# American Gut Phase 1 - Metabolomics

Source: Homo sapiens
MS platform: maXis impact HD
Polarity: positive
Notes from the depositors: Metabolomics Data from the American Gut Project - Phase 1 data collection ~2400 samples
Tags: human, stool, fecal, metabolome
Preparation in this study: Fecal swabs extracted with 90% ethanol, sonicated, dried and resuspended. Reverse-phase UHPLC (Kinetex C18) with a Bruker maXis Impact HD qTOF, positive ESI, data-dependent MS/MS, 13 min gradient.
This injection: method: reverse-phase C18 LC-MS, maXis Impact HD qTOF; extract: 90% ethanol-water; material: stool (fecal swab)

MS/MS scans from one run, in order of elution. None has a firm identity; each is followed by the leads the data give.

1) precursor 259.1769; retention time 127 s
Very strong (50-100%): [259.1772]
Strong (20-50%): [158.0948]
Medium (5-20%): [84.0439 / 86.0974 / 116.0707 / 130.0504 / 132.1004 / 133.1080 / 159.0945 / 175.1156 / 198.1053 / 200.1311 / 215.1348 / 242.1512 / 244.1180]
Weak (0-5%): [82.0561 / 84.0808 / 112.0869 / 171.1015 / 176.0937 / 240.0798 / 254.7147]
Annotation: Tentative composition C11H23N4O3+. This scan alone may not settle the call.

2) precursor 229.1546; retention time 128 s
Very strong (50-100%): [116.0696 [C5H10NO2+] / 229.1543 [C11H21N2O3+ (precursor)]]
Strong (20-50%): [86.0971 [C5H12N+]]
Medium (5-20%): [117.0725 / 155.1050 / 186.9560 / 212.0388]
Weak (0-5%): [84.0803 [C5H10N+] / 86.0686 / 87.0934 / 118.0809 / 136.9518 / 142.0159 / 159.1089 / 166.0976 / 168.0594 / 184.1369 / 185.0411 / 196.0990 / 199.1097 / 204.9627 / 212.1566]
Annotation: Likely formula C11H20N2O3 ([M+H]+, ion C11H21N2O3+). Likely class: Carboxylic acids and derivatives.
Structure candidates for C11H20N2O3 [M+H]+, most likely first: H-Ile-Pro-OH, CCC(C)C(N)C(=O)N1CCCC1C(=O)O 0.22 | Leucylproline, CC(C)CC(N)C(=O)N1CCCC1C(=O)O 0.04 | other 0.74

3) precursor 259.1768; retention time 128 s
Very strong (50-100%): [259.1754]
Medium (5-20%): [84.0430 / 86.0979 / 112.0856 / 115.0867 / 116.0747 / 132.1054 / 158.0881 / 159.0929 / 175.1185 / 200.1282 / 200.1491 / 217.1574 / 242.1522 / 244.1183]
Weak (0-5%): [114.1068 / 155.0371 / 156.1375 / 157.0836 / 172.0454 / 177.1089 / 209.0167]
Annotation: Likely formula C11H22N4O3 ([M+H]+, ion C11H23N4O3+).

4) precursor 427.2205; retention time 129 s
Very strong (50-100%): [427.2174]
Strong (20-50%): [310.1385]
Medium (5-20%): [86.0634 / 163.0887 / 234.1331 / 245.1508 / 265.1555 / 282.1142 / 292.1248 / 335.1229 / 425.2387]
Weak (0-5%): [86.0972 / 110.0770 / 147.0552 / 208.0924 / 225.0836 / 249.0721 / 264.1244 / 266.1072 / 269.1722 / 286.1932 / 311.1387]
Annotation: No formula scored well. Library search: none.

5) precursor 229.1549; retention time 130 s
Very strong (50-100%): [86.0970 [C5H12N+] / 116.0708 [C5H10NO2+] / 229.1549 [C11H21N2O3+ (precursor)]]
Strong (20-50%): [211.1089]
Medium (5-20%): [117.0705 [C9H9+] / 169.0954 / 201.1239 [C9H17N2O3+ (loss of C2H4)]]
Weak (0-5%): [98.9835 / 113.1041 / 130.0885 / 136.0746 / 141.0952 / 142.0874 / 167.1190 / 170.1075 / 175.1138 / 184.0517 / 184.1107 / 186.9574 / 204.9638 / 209.0494 / 217.0689]
Annotation: Likely formula C11H20N2O3 ([M+H]+, ion C11H21N2O3+). Likely class: Carboxylic acids and derivatives. This scan alone may not settle the call.

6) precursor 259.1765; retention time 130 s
Very strong (50-100%): [259.1768 [C11H23N4O3+ (precursor)]]
Strong (20-50%): [132.1025 [C6H14NO2+]]
Medium (5-20%): [84.0439 [C4H6NO+] / 86.0963 [C5H12N+] / 112.0888 / 130.0496 [C5H8NO3+] / 158.0942 / 175.1193 [C6H15N4O2+ (loss of C5H8O)] / 198.1183 / 200.1262 / 242.1499 [C11H20N3O3+ (loss of NH3)]]
Weak (0-5%): [102.0959 / 112.0536 / 115.0917 / 130.0957 / 138.0081 / 139.9008 / 155.0411 / 196.1491 / 203.1207 / 242.1073 / 243.1467]
Annotation: Likely formula C11H22N4O3 ([M+H]+, ion C11H23N4O3+). This scan alone may not settle the call.

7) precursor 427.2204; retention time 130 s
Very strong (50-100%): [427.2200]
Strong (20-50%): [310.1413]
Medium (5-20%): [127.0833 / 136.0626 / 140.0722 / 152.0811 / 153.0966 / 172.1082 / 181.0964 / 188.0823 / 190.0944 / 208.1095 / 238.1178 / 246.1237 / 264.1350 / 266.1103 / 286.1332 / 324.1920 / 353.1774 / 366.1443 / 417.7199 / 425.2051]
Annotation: Low-mass fragments fit 172.1082 C7H14N3O2+. No formula scored well. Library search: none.

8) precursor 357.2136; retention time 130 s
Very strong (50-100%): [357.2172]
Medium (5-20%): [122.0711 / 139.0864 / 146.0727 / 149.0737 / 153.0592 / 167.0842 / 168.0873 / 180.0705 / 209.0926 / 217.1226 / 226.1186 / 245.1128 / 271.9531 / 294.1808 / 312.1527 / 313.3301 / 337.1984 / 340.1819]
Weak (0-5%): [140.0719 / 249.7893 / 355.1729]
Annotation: Low-mass fragments fit 139.0864 C7H11N2O+, 122.0711 C6H8N3+. Candidate ion formulas, none certain: C16H29N4O5+ 0.12. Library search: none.

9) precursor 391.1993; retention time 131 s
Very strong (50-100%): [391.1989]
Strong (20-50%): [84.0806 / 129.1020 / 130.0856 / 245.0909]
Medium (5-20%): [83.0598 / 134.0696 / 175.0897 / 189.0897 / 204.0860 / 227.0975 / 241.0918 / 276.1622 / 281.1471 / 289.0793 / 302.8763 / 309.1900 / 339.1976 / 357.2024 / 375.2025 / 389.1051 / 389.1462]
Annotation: Tentative composition C19H27N4O5+. This scan alone may not settle the call.

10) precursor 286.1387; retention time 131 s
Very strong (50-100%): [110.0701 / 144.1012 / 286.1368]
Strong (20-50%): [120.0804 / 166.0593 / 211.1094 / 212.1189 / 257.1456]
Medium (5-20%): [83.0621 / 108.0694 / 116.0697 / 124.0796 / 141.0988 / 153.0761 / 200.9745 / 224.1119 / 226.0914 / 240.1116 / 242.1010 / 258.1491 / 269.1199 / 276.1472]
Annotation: Low-mass fragments fit 153.0761 C5H13O5+, 120.0804 C8H10N+. No formula scored well. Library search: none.

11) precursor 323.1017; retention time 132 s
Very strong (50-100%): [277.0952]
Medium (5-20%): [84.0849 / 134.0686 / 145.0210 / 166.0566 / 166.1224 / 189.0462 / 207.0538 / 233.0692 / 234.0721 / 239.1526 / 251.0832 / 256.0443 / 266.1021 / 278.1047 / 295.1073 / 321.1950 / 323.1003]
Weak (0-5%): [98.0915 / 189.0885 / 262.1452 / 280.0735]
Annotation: Tentative composition C18H15N2O4+. This scan alone may not settle the call.

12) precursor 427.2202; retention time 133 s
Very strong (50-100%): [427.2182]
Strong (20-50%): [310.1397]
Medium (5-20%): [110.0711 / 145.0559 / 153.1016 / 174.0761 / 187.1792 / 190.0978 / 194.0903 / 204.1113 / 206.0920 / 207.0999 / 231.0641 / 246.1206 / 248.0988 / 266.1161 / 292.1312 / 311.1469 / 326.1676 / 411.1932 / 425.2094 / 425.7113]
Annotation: Low-mass fragments fit 174.0761 C7H12NO4+, 110.0711 C5H8N3+. No formula scored well. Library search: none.

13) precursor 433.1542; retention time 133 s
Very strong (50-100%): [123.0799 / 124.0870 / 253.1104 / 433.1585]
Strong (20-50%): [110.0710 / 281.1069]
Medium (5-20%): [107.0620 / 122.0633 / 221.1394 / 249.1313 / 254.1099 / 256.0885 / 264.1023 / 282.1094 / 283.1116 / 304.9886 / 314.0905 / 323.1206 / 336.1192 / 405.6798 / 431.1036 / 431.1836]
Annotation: Low-mass fragments fit 124.0870 C6H10N3+, 110.0710 C5H8N3+. No formula scored well. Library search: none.

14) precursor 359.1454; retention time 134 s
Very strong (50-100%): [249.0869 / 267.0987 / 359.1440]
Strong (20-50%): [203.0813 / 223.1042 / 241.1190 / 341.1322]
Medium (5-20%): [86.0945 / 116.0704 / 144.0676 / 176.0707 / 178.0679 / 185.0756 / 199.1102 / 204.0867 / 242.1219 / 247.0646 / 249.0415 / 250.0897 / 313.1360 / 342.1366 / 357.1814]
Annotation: Tentative composition C15H23N2O8+. This scan alone may not settle the call.

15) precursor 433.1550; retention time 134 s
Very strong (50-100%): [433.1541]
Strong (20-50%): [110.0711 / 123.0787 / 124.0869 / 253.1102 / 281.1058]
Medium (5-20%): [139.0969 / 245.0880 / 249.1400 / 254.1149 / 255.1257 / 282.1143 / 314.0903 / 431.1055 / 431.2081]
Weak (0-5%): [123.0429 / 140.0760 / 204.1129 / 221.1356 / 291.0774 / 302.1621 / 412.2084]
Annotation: Low-mass fragments fit 124.0869 C6H10N3+, 110.0711 C5H8N3+. No formula scored well. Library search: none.

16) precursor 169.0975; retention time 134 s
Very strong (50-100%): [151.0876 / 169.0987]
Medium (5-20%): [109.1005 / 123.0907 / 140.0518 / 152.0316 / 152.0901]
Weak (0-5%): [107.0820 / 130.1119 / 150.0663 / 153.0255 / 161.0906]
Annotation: Neutral losses: H2O to 151.0876, CH2O2 to 123.0907. No formula scored well. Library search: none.

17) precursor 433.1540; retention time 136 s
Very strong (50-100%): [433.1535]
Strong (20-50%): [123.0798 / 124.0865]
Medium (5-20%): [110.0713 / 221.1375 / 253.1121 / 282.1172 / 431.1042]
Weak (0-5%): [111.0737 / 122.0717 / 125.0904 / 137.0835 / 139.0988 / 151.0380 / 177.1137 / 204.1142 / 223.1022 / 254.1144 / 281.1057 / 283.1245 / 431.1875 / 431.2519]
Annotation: Low-mass fragments fit 124.0865 C6H10N3+, 110.0713 C5H8N3+. No formula scored well. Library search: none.

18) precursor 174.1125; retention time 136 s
Very strong (50-100%): [90.0550 [C3H8NO2+ (loss of C5H8O)] / 156.1010 [C8H14NO2+ (loss of H2O)] / 174.1116 [C8H16NO3+ (precursor)]]
Strong (20-50%): [85.0645 [C5H9O+ (loss of C3H7NO2)]]
Medium (5-20%): [118.9813 / 141.0299 / 147.0651 / 166.0556]
Weak (0-5%): [86.0679 / 91.0630 / 100.0732 / 119.0483 / 128.1084 / 136.9369 / 152.9782 / 157.1018]
Annotation: Likely formula C8H15NO3 ([M+H]+, ion C8H16NO3+). This scan alone may not settle the call.
Structure candidates for C8H15NO3 [M+H]+, most likely first: swainsonine, OC1CN2CCCC(O)C2C1O 0.36 | 8-methyl-8-azabicyclo[3.2.1]octane-3,6,7-triol, CN1C2CC(O)CC1C(O)C2O 0.04 | 1,2,3,5,6,7,8,8a-octahydroindolizine-1,7,8-triol, OC1CCN2CCC(O)C2C1O 0.03 | other 0.57

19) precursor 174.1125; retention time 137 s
Very strong (50-100%): [90.0556 [C3H8NO2+ (loss of C5H8O)] / 156.1018 [C8H14NO2+ (loss of H2O)] / 174.1130 [C8H16NO3+ (precursor)]]
Strong (20-50%): [85.0656 [C5H9O+ (loss of C3H7NO2)]]
Medium (5-20%): [137.0938 / 150.0327 / 151.0712 / 156.0758 / 157.1065]
Weak (0-5%): [84.0453 [C4H6NO+ (loss of C4H10O2)] / 92.0605 / 100.0786 / 102.0934 / 104.0633 / 113.0579 / 114.0926 / 127.0742 / 132.0020 / 138.0519 / 149.9637]
Annotation: Likely formula C8H15NO3 ([M+H]+, ion C8H16NO3+). This scan alone may not settle the call.
Structure candidates for C8H15NO3 [M+H]+, most likely first: swainsonine, OC1CN2CCCC(O)C2C1O 0.36 | 8-methyl-8-azabicyclo[3.2.1]octane-3,6,7-triol, CN1C2CC(O)CC1C(O)C2O 0.04 | 1,2,3,5,6,7,8,8a-octahydroindolizine-1,7,8-triol, OC1CCN2CCC(O)C2C1O 0.03 | other 0.57

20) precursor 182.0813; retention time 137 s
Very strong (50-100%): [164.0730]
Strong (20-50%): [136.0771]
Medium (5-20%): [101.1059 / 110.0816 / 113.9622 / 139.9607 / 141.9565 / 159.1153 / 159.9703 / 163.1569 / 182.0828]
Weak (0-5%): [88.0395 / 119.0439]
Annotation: Ion formula C9H12NO3+; adduct and structure open. This scan alone may not settle the call.

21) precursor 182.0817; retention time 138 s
Very strong (50-100%): [164.0712 [C9H10NO2+ (loss of H2O)]]
Strong (20-50%): [136.0759 [C8H10NO+ (loss of CH2O2)] / 165.0736 / 182.0838]
Medium (5-20%): [123.0452 / 130.9659 / 137.0788 / 138.0511 / 145.0149 / 155.9758 / 158.9779 / 159.9678]
Weak (0-5%): [111.0811 [C7H11O+ (loss of C2HNO2)] / 122.0616 / 131.9742 / 137.9618 / 177.9787]
Annotation: Likely formula C9H11NO3 ([M+H]+, ion C9H12NO3+). This scan alone may not settle the call.

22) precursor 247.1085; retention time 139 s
Very strong (50-100%): [156.0809 [C11H10N+ (loss of C2H5NO3)]]
Strong (20-50%): [230.0845 / 247.1081 [C13H15N2O3+ (precursor)]]
Medium (5-20%): [102.0571 / 115.0551 [C9H7+] / 120.0810 [C8H10N+] / 128.0711 [C6H10NO2+] / 129.0694 [C10H9+] / 130.0624 / 138.9771 / 146.0614 / 153.0715 / 157.0841 / 168.0835 / 174.0936 / 188.0708 [C11H10NO2+ (loss of C2H5NO)] / 203.0865 / 231.0851]
Weak (0-5%): [144.1373 / 169.0780 / 170.0596 [C11H8NO+ (loss of C2H7NO2)] / 202.0831]
Annotation: Ion formula C13H15N2O3+; adduct and structure open. This scan alone may not settle the call.
